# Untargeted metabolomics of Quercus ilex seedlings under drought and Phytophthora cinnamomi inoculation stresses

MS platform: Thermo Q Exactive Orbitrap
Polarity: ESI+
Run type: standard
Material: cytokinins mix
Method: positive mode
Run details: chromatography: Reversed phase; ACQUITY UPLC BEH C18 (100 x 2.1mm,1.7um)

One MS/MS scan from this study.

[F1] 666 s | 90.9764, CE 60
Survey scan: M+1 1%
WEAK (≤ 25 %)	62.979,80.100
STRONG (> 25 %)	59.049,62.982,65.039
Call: Neutral losses: CO to 62.982.
